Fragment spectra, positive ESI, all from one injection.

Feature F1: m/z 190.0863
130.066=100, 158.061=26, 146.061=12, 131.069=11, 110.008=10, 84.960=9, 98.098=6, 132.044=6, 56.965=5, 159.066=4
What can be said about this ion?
Precursor loses CH4O to 158.061, C2H4O2 to 130.066. Peaks explained: 158.061 C10H8NO+, 146.061 C9H8NO+, 132.044 C8H6NO+, 130.066 C9H8N+. Ion C11H12NO2+, likely [M+H]+ of C11H11NO2; structure open. (p = 0.82). Elutes at 5.1 min.

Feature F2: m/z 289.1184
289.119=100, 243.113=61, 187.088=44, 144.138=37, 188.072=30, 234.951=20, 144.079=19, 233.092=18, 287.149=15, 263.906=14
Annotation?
Precursor loses CH2O2 to 243.113. Assigned ions: 243.113 C14H15N2O2+, 188.072 C11H10NO2+. Ion C15H17N2O4+, likely [M+H]+ of C15H16N2O4; structure open. Elutes at 5.2 min.

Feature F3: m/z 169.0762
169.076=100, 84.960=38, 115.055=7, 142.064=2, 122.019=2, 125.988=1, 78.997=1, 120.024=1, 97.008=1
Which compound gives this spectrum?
Probably not a sample metabolite as such: calcium adduct ion, CaC5H13N4+. (p = 0.55). Elutes at 5.8 min.

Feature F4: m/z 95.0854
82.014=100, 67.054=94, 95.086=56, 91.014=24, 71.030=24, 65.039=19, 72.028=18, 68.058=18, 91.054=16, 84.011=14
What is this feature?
Precursor loses C2H4 to 67.054. Ion formula C7H11+; adduct and structure open. A better scan would help confirm this. Much of the strong signal is not assigned to this ion. Elutes at 6.0 min.

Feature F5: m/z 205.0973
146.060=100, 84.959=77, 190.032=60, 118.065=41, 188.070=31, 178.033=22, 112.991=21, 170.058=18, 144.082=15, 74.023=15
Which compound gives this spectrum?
Precursor loses NH3 to 188.070. Fragments: 146.060 C9H8NO+, 118.065 C8H8N+. Ion C11H13N2O2+, likely [M+H]+ of C11H12N2O2; structure open. Elutes at 5.2 min.

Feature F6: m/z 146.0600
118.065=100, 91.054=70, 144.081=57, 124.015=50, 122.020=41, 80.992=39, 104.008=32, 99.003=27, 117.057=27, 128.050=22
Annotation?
Precursor loses H2O to 128.050, CO to 118.065. Fragments: 128.050 C9H6N+, 118.065 C8H8N+, 91.054 C7H7+. Ion formula C9H8NO+; adduct and structure open. Possibly formed in the source. Much of the strong signal is not assigned to this ion. Elutes at 5.6 min.

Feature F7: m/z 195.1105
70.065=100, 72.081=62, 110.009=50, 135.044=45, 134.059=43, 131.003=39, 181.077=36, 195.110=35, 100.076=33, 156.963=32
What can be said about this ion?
Fragments with one fitting formula: 100.076 C5H10NO+, 72.081 C4H10N+, 70.065 C4H8N+. Often a marker: 70.065 (proline immonium); isomers are possible. Elutes at 6.2 min.

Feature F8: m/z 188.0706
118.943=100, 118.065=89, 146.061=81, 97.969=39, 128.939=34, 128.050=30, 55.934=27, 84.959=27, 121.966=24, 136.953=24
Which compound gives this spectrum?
Precursor loses C2H2O to 146.061, C2H4O2 to 128.050. Assigned ions: 146.061 C9H8NO+, 128.050 C9H6N+, 118.065 C8H8N+. Ion formula probably C11H10NO2+. Much of the strong signal is not assigned to this ion. Elutes at 5.4 min.

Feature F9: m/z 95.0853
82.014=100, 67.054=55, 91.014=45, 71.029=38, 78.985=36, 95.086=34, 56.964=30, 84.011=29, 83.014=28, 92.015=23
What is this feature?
Precursor loses C2H4 to 67.054. Ion formula C7H11+; adduct and structure open. A better scan would help confirm this. Much of the strong signal is not assigned to this ion. Elutes at 5.9 min.

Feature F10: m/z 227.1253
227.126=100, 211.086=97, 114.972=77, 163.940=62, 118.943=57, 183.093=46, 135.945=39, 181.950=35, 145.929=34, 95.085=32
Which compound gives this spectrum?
Precursor loses C5H8O4 to 95.085. Elutes at 6.0 min.

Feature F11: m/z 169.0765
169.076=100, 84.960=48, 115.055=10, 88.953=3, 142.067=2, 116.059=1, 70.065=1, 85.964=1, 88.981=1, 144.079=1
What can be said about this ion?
Probably not a sample metabolite as such: calcium adduct ion, CaC5H13N4+. (p = 0.55). Elutes at 5.8 min.

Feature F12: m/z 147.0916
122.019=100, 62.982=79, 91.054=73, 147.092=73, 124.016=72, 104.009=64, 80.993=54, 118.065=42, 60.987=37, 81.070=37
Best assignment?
Ion formula C9H11N2+; adduct and structure open. A better scan would help confirm this. Much of the strong signal is not assigned to this ion. Elutes at 6.1 min.

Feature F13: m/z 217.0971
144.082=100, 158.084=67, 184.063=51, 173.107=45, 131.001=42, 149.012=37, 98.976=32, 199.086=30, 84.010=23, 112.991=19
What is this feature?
Precursor loses H2O to 199.086, CO2 to 173.107. Main product ions: 199.086 C12H11N2O+, 173.107 C11H13N2+, 144.082 C10H10N+. Ion C12H13N2O2+, likely [M+H]+ of C12H12N2O2; structure open. (p = 0.88). Elutes at 5.2 min.

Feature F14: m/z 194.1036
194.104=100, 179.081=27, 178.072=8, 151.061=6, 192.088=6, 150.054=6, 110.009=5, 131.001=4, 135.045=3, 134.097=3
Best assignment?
Main product ions: 178.072 C7H8N5O+, 151.061 C6H7N4O+. Ion C8H12N5O+, likely [M+H]+ of C8H11N5O; structure open. (p = 0.82). Elutes at 6.0 min.
Ranked candidates: N-6-methyl mucronatine, CNc1nc(OC)n(C)c2ncnc1-2 as [M+H]+, p=0.08 | 2-amino-6-methoxy-7,9-dimethylpurin-7-ium, COc1nc(N)nc2c1[n+](C)cn2C as [M]+, p=0.03 | 1,3,7-trimethylisoguanine, Cn1c(=N)c2c(ncn2C)n(C)c1=O as [M+H]+, p=0.03 | something else, p=0.86

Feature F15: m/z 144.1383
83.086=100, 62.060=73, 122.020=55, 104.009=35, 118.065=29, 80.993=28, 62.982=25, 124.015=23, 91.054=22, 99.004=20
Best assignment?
Fragment formulas: 83.086 C6H11+, 62.060 C2H8NO+. Ion C8H18NO+, likely [M+H]+ of C8H17NO; structure open. Much of the strong signal is not assigned to this ion. Elutes at 5.2 min.

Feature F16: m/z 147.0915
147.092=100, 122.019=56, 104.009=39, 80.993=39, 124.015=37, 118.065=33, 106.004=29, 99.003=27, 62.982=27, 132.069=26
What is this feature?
Ion formula C9H11N2+; adduct and structure open. A better scan would help confirm this. Much of the strong signal is not assigned to this ion. Elutes at 6.2 min.

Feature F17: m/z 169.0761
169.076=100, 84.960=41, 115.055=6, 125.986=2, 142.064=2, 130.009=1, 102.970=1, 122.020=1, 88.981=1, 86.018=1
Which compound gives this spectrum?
Probably not a sample metabolite as such: calcium adduct ion, CaC5H13N4+. (p = 0.55). Elutes at 5.9 min.

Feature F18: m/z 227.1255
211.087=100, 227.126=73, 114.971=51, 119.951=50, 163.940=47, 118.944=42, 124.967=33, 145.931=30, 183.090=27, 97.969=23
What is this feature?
No confident match or formula. Elutes at 6.0 min.

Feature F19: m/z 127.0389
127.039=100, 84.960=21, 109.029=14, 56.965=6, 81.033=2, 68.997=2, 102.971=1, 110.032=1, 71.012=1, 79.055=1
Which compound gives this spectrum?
Precursor loses H2O to 109.029, CH2O2 to 81.033. Fragments: 109.029 C6H5O2+, 81.033 C5H5O+, 68.997 C3HO2+. Ion formula probably C6H7O3+. Elutes at 6.0 min.

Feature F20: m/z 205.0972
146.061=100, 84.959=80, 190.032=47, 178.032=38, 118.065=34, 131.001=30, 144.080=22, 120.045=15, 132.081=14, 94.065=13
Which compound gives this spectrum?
Fragments: 146.061 C9H8NO+, 118.065 C8H8N+. [M+H]+ of C11H12N2O2; best candidate, uncertain: Tryptophan, NC(Cc1c[nH]c2ccccc12)C(=O)O. Elutes at 5.3 min.

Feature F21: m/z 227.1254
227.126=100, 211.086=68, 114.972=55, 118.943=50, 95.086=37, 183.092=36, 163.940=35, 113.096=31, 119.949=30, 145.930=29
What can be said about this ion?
No confident match or formula. Elutes at 6.0 min.

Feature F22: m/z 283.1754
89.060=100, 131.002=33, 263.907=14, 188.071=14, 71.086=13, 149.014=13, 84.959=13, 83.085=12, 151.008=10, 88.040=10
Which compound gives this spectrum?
[M+H]+ of C12H26O7; best candidate, uncertain: Hexaethylene glycol, OCCOCCOCCOCCOCCOCCO. (p = 0.61). Elutes at 5.5 min.
Ranked candidates for C12H26O7 [M+H]+: Hexaethylene glycol, OCCOCCOCCOCCOCCOCCO, p=0.61 | something else, p=0.39

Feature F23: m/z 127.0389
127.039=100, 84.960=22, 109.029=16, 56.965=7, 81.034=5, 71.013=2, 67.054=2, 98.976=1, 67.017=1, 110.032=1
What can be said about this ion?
Precursor loses H2O to 109.029, CH2O2 to 81.034. Assigned ions: 109.029 C6H5O2+, 81.034 C5H5O+. Ion formula C6H7O3+; adduct and structure open. Elutes at 6.0 min.

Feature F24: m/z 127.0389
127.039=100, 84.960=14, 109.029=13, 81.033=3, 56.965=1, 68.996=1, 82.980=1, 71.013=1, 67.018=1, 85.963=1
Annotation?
Precursor loses H2O to 109.029, CH2O2 to 81.033. Assigned ions: 109.029 C6H5O2+, 81.033 C5H5O+. Ion formula C6H7O3+; adduct and structure open. (p = 1.00). Elutes at 6.0 min.

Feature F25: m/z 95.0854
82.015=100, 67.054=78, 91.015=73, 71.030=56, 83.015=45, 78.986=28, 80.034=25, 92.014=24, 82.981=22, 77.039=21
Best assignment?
Precursor loses C2H4 to 67.054. Ion formula C7H11+; adduct and structure open. A better scan would help confirm this. Much of the strong signal is not assigned to this ion. Elutes at 5.9 min.

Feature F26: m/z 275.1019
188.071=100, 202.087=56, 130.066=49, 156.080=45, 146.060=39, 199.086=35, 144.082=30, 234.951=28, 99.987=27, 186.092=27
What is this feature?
Precursor loses C5H7NO3 to 146.060. Assigned ions: 202.087 C12H12NO2+, 188.071 C11H10NO2+, 130.066 C9H8N+. Ion C14H15N2O4+, likely [M+H]+ of C14H14N2O4; structure open. (p = 0.77). Elutes at 5.3 min.

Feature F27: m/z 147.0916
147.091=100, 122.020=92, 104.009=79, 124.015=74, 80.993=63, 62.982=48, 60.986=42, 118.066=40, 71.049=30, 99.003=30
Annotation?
Ion formula C9H11N2+; adduct and structure open. A better scan would help confirm this. Much of the strong signal is not assigned to this ion. Elutes at 6.2 min.

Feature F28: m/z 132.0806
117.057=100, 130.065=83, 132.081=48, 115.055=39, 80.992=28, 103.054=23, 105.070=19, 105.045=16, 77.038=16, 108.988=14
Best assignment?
Precursor loses NH3 to 115.055, HCN to 105.070. Fragments: 115.055 C9H7+, 105.070 C8H9+, 103.054 C8H7+. Ion formula C9H10N+; adduct and structure open. Possibly formed in the source. Elutes at 5.7 min.

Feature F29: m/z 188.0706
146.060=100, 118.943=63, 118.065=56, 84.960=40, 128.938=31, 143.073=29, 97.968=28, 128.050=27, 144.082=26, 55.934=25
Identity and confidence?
Precursor loses C2H2O to 146.060, CO2 to 144.082, C2H4O2 to 128.050. Peaks explained: 146.060 C9H8NO+, 144.082 C10H10N+, 128.050 C9H6N+, 118.065 C8H8N+. Ion formula C11H10NO2+; adduct and structure open. Much of the strong signal is not assigned to this ion. Elutes at 5.5 min.

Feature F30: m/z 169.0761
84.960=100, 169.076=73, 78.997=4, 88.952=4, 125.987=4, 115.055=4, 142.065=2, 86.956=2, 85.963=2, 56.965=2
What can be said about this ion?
Probably not a sample metabolite as such: calcium adduct ion, CaC5H13N4+. (p = 0.55). Elutes at 5.3 min.

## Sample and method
Organism or sample type: Pseudomonas fluorescens
Mass spectrometer: maXis
Preparation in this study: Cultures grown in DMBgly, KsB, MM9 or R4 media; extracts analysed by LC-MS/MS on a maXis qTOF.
Strain: Pf0-1 LK194 Gac+
Medium: DMBgly
Data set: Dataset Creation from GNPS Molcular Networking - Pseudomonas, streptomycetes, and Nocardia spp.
Tags: paired omics, Pseudomonas, Nocardia, Streptomycetes
MassIVE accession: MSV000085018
